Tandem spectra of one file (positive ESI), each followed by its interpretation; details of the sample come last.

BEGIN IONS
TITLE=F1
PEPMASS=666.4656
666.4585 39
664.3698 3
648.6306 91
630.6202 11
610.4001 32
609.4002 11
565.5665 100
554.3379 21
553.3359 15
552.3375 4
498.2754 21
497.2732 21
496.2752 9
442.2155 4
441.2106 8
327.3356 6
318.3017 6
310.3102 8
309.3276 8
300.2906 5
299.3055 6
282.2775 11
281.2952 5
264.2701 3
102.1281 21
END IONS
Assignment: Mass differences fit C4H8 to 610.4001. By mass alone: 102.1281 C6H16N+. No confident formula. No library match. RT 7.7 min.

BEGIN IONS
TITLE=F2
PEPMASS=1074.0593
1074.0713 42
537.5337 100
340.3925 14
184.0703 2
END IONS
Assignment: Ion formula C68H137N4O4+; adduct and structure open. Another ion of the same compound would help confirm this. RT 7.2 min.

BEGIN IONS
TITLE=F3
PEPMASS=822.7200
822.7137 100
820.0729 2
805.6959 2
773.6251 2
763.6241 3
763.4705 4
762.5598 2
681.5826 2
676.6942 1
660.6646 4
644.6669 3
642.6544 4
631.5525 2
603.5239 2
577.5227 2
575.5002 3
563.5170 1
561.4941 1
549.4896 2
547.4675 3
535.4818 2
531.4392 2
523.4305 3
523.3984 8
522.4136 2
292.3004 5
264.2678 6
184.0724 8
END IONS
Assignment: Mass differences fit C6H10O5 to 660.6646, C6H12O6 to 642.6544. No confident formula. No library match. RT 8.8 min.

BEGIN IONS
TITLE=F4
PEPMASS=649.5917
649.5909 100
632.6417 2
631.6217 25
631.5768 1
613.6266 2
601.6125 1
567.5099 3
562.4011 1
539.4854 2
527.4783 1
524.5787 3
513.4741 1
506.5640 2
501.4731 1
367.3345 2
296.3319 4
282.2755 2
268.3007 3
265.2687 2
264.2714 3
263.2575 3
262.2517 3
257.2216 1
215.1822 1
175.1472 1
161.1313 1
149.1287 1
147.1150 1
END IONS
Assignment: Best ion formula, uncertain: C45H77O2+. A better scan would help confirm this. RT 8.7 min.

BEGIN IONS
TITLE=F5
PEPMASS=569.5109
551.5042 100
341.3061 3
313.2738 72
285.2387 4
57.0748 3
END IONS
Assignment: Best ion formula, uncertain: C35H69O5+. RT 7.9 min.
Assigned peaks: 551.5042 C35H67O4+ loss of H2O; 313.2738 C19H37O3+

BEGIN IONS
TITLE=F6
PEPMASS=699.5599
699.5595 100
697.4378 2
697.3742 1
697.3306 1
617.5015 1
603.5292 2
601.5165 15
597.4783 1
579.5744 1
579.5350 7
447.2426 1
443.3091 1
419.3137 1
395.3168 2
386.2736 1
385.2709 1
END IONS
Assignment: Reads as inorganic or metal-containing ion. (p = 0.80). RT 8.8 min.

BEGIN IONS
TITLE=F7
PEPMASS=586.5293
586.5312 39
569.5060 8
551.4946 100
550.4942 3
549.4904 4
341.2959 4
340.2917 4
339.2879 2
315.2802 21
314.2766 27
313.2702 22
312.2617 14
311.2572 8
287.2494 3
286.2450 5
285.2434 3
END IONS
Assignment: Ranked ion formulas (unconfirmed): C37H68N3O2+, score 0.67. Assuming C37H68N3O2+: assigned ions: 569.5060 C37H65N2O2+, 551.4946 C37H63N2O+, 341.2959 C23H37N2+, 315.2802 C21H35N2+. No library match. RT 7.5 min.

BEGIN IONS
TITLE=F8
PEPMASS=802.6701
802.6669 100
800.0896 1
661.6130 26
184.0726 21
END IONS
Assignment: Likely formula C46H92NO7P ([M+H]+, ion C46H93NO7P+). (p = 0.78). RT 8.4 min.
Assigned peaks: 802.6669 C46H93NO7P+ (precursor); 661.6130 C43H81O4+ loss of C3H12NO3P; 184.0726 C5H15NO4P+

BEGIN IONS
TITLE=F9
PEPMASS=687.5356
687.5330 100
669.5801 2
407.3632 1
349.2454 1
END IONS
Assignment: Best ion formula, uncertain: C41H76KO5+. Another ion of the same compound would help confirm this. RT 8.6 min.

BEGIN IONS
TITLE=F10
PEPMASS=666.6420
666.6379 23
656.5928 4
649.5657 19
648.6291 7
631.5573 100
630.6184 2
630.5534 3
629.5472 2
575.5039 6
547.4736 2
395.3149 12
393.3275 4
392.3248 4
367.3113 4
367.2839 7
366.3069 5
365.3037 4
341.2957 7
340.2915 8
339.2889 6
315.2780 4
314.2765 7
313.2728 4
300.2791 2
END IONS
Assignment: Ion formula C42H84NO4+; adduct and structure open. A better scan would help confirm this. Much of the strong signal is not assigned to this ion. RT 8.3 min.

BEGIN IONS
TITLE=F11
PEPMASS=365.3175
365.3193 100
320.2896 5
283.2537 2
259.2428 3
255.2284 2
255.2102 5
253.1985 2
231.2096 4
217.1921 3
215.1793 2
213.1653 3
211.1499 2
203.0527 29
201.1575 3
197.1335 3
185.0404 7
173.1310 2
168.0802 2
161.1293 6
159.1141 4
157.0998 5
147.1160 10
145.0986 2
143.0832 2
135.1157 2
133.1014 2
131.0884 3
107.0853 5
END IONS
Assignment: By mass alone: 147.1160 C11H15+, 133.1014 C10H13+, 107.0853 C8H11+. No confident formula. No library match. RT 9.1 min.

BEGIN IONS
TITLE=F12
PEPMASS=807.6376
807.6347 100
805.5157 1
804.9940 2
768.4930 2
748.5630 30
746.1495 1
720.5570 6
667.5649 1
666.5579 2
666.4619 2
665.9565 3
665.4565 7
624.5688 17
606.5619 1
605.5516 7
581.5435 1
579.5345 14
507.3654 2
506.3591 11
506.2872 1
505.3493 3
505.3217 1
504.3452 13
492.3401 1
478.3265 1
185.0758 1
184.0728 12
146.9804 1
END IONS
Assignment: Probably SM 40:2;O2, C45H89N2O6P, as [M+Na]+. A better scan would help confirm this. (p = 0.88). RT 7.3 min.
Assigned peaks: 807.6347 C45H89N2NaO6P+ (precursor); 748.5630 C42H80NNaO6P+ loss of C3H9N

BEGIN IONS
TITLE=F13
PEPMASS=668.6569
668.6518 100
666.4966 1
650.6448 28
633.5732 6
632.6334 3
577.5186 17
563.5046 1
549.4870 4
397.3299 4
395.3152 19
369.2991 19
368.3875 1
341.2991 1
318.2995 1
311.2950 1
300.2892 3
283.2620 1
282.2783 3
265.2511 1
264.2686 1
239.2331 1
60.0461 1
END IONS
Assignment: Likely formula C42H85NO4 ([M+H]+, ion C42H86NO4+). RT 8.7 min.

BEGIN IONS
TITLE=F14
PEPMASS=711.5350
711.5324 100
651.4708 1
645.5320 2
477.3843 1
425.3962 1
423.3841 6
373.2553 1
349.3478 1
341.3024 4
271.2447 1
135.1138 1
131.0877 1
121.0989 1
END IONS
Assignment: Best ion formula, uncertain: C43H76KO5+. RT 8.4 min.
Assigned peaks: 711.5324 C43H76KO5+ (precursor); 651.4708 C40H68KO4+ loss of C3H8O; 477.3843 C32H54K+; 425.3962 C27H53O3+; 423.3841 C27H51O3+; 349.3478 C24H45O+; 341.3024 C21H41O3+

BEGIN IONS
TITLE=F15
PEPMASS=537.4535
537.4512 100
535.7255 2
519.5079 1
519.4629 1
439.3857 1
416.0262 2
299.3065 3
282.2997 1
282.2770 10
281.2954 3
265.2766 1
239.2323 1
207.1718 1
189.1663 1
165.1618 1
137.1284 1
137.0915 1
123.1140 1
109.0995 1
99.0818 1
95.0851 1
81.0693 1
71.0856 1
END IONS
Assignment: By mass alone: 95.0851 C7H11+, 81.0693 C6H9+, 71.0856 C5H11+. No confident formula. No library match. RT 9.2 min.

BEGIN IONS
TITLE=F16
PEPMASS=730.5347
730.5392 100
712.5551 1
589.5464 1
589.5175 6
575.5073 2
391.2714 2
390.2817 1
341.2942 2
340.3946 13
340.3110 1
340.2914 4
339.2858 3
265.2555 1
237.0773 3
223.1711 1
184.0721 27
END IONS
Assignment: Best ion formula, uncertain: C40H77NO8P+. (p = 0.59). RT 7.2 min.
Assigned peaks: 730.5392 C40H77NO8P+ (precursor); 589.5175 C38H69O4+ loss of C2H8NO4P; 340.3946 C23H50N+; 184.0721 C5H15NO4P+

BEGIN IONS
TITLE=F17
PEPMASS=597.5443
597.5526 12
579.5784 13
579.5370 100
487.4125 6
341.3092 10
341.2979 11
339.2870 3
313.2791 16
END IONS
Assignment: Best ion formula, uncertain: C37H73O5+. RT 8.4 min.
Assigned peaks: 579.5370 C37H71O4+ loss of H2O

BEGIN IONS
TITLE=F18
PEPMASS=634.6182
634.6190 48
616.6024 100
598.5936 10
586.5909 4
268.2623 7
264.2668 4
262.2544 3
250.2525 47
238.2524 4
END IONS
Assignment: Likely formula C41H79NO3 ([M+H]+, ion C41H80NO3+). (p = 0.99). RT 8.3 min.
Assigned peaks: 634.6190 C41H80NO3+ (precursor); 616.6024 C41H78NO2+ loss of H2O; 598.5936 C41H76NO+ loss of 2 H2O; 268.2623 C17H34NO+; 264.2668 C18H34N+; 250.2525 C17H32N+

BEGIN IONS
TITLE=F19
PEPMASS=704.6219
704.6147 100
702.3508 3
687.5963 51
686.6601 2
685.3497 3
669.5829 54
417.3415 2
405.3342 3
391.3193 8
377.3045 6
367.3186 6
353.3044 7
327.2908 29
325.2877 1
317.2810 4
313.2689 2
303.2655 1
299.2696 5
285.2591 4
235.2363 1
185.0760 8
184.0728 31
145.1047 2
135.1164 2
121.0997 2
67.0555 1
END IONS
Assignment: Mass differences fit NH3 to 687.5963, H2O + NH3 to 669.5829. No confident formula. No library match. RT 8.6 min.

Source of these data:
Organism: Homo sapiens
Method: QTOF positive mode
Time: 24 h
Material: cells
Treatment: oleic acid
Dose: 200 uM
Genotype: empty vector
Strain: Huh7 Lok cell line
Medium: delipidated serum DMEM
Project: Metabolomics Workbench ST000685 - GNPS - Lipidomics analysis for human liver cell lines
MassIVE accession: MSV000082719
